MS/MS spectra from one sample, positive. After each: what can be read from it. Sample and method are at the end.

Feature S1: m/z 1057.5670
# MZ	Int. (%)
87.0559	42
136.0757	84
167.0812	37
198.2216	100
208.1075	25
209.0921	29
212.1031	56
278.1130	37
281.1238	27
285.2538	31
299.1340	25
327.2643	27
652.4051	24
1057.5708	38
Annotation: [M+H]+ of C49H76N12O14; a weak lead is C-15 iturin A, CCC(C)CCCCCCCCC1CC(=O)NC(CC(N)=O)C(=O)NC(Cc2ccc(O)cc2)C(=O)NC(CC(N)=O)C(=O)NC(CCC(N)=O)C(=O)N2CCCC2C(=O)NC(CC(N)=O)C(=O)NC(CO)C(=O)N1 or something close to it. RT = 271 s.
Peak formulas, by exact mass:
- 87.0559 C3H7N2O+
- 136.0757 C8H10NO+
- 167.0812 C8H11N2O2+
- 198.2216 C13H28N+
- 208.1075 C10H14N3O2+
- 209.0921 C10H13N2O3+
- 212.1031 C9H14N3O3+
- 281.1238 C11H21O8+
- 285.2538 C16H33N2O2+
- 299.1340 C11H23O9+
- 327.2643 C18H35N2O3+
- 1057.5708 precursor
Chance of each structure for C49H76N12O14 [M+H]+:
- 16% Iturin A-4, CC(C)CCCCCCCCCC1CC(O)=NC(CC(N)=O)C(O)=NC(Cc2ccc(O)cc2)C(O)=NC(CC(N)=O)C(O)=NC(CCC(N)=O)C(=O)N2CCCC2C(O)=NC(CC(N)=O)C(O)=NC(CO)C(O)=N1
- 6% C-15 iturin A, CCC(C)CCCCCCCCC1CC(=O)NC(CC(N)=O)C(=O)NC(Cc2ccc(O)cc2)C(=O)NC(CC(N)=O)C(=O)NC(CCC(N)=O)C(=O)N2CCCC2C(=O)NC(CC(N)=O)C(=O)NC(CO)C(=O)N1
- 78% other

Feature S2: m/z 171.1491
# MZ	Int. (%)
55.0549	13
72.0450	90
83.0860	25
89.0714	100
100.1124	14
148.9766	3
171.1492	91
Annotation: Ion C9H19N2O+, likely [M+H]+ of C9H18N2O; structure open. RT = 271 s.
Peak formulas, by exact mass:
- 55.0549 C4H7+ (loss of C5H12N2O)
- 72.0450 C3H6NO+ (loss of C6H13N)
- 83.0860 C6H11+ (loss of C3H8N2O)
- 89.0714 C3H9N2O+ (loss of C6H10)
- 100.1124 C6H14N+ (loss of C3H5NO)
- 171.1492 precursor
Chance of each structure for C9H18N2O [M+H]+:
- 28% 3-Cyclohexyl-1,1-dimethylurea, CN(C)C(=O)NC1CCCCC1
- 72% other

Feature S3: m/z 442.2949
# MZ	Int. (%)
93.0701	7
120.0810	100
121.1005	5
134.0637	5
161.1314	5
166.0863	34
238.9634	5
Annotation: Ion C27H40NO4+, likely [M+H]+ of C27H39NO4; structure open. Class: Carboxylic acids and derivatives. RT = 272 s.
Peak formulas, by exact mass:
- 93.0701 C7H9+
- 120.0810 C8H10N+
- 121.1005 C9H13+
- 166.0863 C9H12NO2+

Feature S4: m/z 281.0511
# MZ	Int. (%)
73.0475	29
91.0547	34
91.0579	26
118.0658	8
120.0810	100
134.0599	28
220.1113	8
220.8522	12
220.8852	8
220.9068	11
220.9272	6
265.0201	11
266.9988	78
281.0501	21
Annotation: Likely siloxane background ion. A better scan would help confirm this. RT = 274 s

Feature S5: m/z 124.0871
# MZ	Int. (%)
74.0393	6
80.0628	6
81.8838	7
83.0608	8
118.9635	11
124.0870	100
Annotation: Composition C6H10N3+; not identified further. A better scan would help confirm this. RT = 274 s

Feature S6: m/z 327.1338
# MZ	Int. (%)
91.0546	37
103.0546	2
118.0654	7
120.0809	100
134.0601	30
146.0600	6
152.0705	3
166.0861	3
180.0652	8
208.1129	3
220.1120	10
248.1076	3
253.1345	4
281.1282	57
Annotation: Tentatively (2-(hydroxyimino)-3-phenylpropanoyl)-phenylalanine, O=C(NC(Cc1ccccc1)C(=O)O)C(Cc1ccccc1)=NO (C18H18N2O4, [M+H]+). Class: Carboxylic acids and derivatives. RT = 274 s.
Peak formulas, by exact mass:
- 91.0546 C7H7+
- 118.0654 C8H8N+
- 120.0809 C8H10N+
- 134.0601 C8H8NO+ (loss of C10H11NO3)
- 146.0600 C9H8NO+ (loss of C9H11NO3)
- 180.0652 C9H10NO3+ (loss of C9H9NO)
- 220.1120 C16H14N+ (loss of C2H5NO4)
- 281.1282 C17H17N2O2+ (loss of CH2O2)
Chance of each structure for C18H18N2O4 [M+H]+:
- 67% (2-(hydroxyimino)-3-phenylpropanoyl)-phenylalanine, O=C(NC(Cc1ccccc1)C(=O)O)C(Cc1ccccc1)=NO
- 33% other

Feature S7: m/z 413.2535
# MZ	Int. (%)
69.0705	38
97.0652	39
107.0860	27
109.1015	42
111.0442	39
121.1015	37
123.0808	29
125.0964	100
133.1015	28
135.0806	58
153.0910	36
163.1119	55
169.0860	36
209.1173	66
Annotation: Ion C22H37O7+, likely [M+H]+ of C22H36O7; structure open. RT = 279 s.
Peak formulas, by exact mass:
- 69.0705 C5H9+
- 97.0652 C6H9O+
- 107.0860 C8H11+
- 109.1015 C8H13+
- 111.0442 C6H7O2+
- 121.1015 C9H13+
- 123.0808 C8H11O+
- 125.0964 C8H13O+
- 133.1015 C10H13+
- 135.0806 C9H11O+
- 153.0910 C9H13O2+
- 163.1119 C11H15O+
- 169.0860 C9H13O3+
- 209.1173 C12H17O3+

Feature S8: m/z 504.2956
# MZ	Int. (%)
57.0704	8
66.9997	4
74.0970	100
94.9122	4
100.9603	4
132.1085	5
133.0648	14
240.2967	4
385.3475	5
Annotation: Ranked ion formulas (unconfirmed): C28H42NO7+ (score 0.66, explains 57%). If C28H42NO7+: peaks explained: 133.0648 C9H9O+, 57.0704 C4H9+. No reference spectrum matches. RT = 292 s

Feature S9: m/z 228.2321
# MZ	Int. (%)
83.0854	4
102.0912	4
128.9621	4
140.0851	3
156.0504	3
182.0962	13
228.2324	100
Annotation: Ion formula probably C14H30NO+. RT = 292 s

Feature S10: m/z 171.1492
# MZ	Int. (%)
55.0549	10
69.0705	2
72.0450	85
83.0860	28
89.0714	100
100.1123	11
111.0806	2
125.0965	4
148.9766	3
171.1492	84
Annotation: Ion C9H19N2O+, likely [M+H]+ of C9H18N2O; structure open. RT = 293 s.
Peak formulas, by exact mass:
- 55.0549 C4H7+ (loss of C5H12N2O)
- 72.0450 C3H6NO+ (loss of C6H13N)
- 83.0860 C6H11+ (loss of C3H8N2O)
- 89.0714 C3H9N2O+ (loss of C6H10)
- 100.1123 C6H14N+ (loss of C3H5NO)
- 125.0965 C8H13O+ (loss of CH6N2)
- 171.1492 precursor
Chance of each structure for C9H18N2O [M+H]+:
- 28% 3-Cyclohexyl-1,1-dimethylurea, CN(C)C(=O)NC1CCCCC1
- 72% other

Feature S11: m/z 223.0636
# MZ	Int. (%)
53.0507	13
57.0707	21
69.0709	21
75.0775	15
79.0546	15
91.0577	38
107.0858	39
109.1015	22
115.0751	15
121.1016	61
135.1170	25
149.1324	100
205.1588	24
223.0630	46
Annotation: By mass alone: 115.0751 C6H11O2+, 107.0858 C8H11+, 79.0546 C6H7+. No confident formula. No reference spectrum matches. RT = 297 s

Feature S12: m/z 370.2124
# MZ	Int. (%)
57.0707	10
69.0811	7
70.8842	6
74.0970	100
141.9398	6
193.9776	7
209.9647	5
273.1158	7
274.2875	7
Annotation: Ion formula probably C21H28N3O3+. RT = 301 s.
Peak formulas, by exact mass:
- 57.0707 C4H9+
- 74.0970 C4H12N+

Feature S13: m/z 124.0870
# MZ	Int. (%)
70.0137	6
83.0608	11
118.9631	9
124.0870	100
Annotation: Composition C6H10N3+; not identified further. RT = 302 s

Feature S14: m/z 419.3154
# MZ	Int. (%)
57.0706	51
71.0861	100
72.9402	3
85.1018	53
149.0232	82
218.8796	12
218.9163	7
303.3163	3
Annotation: Ion C26H43O4+, likely [M+H]+ of C26H42O4; structure open. RT = 304 s.
Peak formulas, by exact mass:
- 57.0706 C4H9+
- 71.0861 C5H11+
- 85.1018 C6H13+
- 149.0232 C8H5O3+
Chance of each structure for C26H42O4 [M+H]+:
- 30% Diisononyl phthalate, CC(C)CCCCCCOC(=O)c1ccccc1C(=O)OCCCCCCC(C)C
- 5% Bis(3,5,5-trimethylhexyl) phthalate, CC(CCOC(=O)c1ccccc1C(=O)OCCC(C)CC(C)(C)C)CC(C)(C)C
- 3% bis(2,4-dimethylheptyl) benzene-1,2-dicarboxylate, CCCC(C)CC(C)COC(=O)c1ccccc1C(=O)OCC(C)CC(C)CCC
- 62% other

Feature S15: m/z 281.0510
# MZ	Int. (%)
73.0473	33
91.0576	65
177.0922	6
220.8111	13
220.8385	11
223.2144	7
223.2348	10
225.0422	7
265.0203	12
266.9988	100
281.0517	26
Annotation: Likely siloxane background ion. RT = 306 s

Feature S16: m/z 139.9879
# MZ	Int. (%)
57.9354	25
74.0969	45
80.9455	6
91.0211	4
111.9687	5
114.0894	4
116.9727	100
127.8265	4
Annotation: Likely inorganic or metal-containing ion. RT = 306 s

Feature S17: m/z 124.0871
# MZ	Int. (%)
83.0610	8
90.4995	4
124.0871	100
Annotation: Composition C6H10N3+; not identified further. A better scan would help confirm this. RT = 307 s.
Peak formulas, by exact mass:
- 83.0610 C4H7N2+ (loss of C2H3N)
- 124.0871 precursor

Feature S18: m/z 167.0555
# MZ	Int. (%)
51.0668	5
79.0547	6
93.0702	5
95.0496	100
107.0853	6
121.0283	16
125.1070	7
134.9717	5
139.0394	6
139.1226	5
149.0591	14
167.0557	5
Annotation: No confident formula. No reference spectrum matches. RT = 308 s

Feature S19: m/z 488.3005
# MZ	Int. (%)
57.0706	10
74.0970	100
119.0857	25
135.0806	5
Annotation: Ranked ion formulas (unconfirmed): C28H42NO6+ (score 0.80, explains 85%). If C28H42NO6+: peaks explained: 135.0806 C9H11O+, 119.0857 C9H11+, 74.0970 C4H12N+, 57.0706 C4H9+. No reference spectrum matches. RT = 309 s

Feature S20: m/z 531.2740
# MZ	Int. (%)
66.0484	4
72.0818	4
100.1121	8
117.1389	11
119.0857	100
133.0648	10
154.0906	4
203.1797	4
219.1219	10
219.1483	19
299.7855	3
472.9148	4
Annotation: By mass alone: 119.0857 C9H11+, 117.1389 C6H17N2+, 100.1121 C6H14N+. No confident formula. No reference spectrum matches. RT = 310 s

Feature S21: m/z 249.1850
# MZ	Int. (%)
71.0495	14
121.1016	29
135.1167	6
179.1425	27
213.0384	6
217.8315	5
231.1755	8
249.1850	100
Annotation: Ion C16H25O2+, likely [M+H]+ of C16H24O2; structure open. RT = 318 s.
Peak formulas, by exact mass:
- 71.0495 C4H7O+ (loss of C12H18O)
- 121.1016 C9H13+ (loss of C7H12O2)
- 135.1167 C10H15+ (loss of C6H10O2)
- 179.1425 C12H19O+ (loss of C4H6O)
- 231.1755 C16H23O+ (loss of H2O)
- 249.1850 precursor

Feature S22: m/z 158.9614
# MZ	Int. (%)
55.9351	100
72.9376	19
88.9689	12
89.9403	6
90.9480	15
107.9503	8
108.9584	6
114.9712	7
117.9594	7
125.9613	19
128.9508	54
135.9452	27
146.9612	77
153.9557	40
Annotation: Likely inorganic or metal-containing ion. RT = 323 s

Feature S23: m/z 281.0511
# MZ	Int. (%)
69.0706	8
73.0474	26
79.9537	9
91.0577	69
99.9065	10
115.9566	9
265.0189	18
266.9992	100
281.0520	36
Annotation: Likely siloxane background ion. RT = 328 s

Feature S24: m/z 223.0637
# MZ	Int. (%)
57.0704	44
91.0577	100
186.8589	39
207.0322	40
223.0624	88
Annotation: Likely metal adduct ion. A better scan would help confirm this. RT = 329 s

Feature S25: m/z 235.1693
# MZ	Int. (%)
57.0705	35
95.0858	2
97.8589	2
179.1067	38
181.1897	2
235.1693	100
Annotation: Likely 3,5-Ditert-butyl-4-hydroxybenzaldehyde, CC(C)(C)c1cc(C=O)cc(C(C)(C)C)c1O (C15H22O2, [M+H]+). RT = 340 s.
Peak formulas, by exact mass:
- 57.0705 C4H9+ (loss of C11H14O2)
- 95.0858 C7H11+ (loss of C8H12O2)
- 179.1067 C11H15O2+ (loss of C4H8)
- 235.1693 precursor
Chance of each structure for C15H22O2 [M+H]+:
- 88% 3,5-Ditert-butyl-4-hydroxybenzaldehyde, CC(C)(C)c1cc(C=O)cc(C(C)(C)C)c1O
- 6% 3,5-Di-tert-butylsalicylaldehyde, CC(C)(C)c1cc(C=O)c(O)c(C(C)(C)C)c1
- 6% other

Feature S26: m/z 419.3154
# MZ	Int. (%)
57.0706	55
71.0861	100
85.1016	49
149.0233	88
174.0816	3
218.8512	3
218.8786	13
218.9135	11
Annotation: Ion C26H43O4+, likely [M+H]+ of C26H42O4; structure open. Class: Benzene and substituted derivatives. RT = 341 s.
Peak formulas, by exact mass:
- 57.0706 C4H9+
- 71.0861 C5H11+
- 85.1016 C6H13+
- 149.0233 C8H5O3+
Chance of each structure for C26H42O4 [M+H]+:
- 30% Diisononyl phthalate, CC(C)CCCCCCOC(=O)c1ccccc1C(=O)OCCCCCCC(C)C
- 5% Bis(3,5,5-trimethylhexyl) phthalate, CC(CCOC(=O)c1ccccc1C(=O)OCCC(C)CC(C)(C)C)CC(C)(C)C
- 3% bis(2,4-dimethylheptyl) benzene-1,2-dicarboxylate, CCCC(C)CC(C)COC(=O)c1ccccc1C(=O)OCC(C)CC(C)CCC
- 62% other

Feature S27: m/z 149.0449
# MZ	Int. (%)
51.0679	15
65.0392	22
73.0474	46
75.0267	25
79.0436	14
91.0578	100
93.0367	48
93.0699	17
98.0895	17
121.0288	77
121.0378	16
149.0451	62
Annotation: Neutral losses: H3PO4 to 51.0679. No confident formula. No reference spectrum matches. RT = 343 s

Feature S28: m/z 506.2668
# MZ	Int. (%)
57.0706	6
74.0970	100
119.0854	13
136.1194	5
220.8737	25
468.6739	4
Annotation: By mass alone: 119.0854 C9H11+, 74.0970 C4H12N+. Ranked ion formulas (unconfirmed): C27H41NO6P+ (score 0.36, explains 53%). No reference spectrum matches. RT = 347 s

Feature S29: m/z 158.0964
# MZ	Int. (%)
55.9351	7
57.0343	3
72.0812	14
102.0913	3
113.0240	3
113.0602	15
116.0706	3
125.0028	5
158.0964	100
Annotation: Ion formula probably C11H12N+. Possibly formed in the source. RT = 347 s

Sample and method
Organisms in the study include: Botrytis cinerea, Bacillus subtilis
Acquired on: Q Exactive HF
Study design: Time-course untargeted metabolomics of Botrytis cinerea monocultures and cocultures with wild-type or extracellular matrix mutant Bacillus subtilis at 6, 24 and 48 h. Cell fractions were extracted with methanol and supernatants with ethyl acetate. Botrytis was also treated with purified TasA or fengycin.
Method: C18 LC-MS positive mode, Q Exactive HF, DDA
Study: Botrytis-Bacillus - Interaction
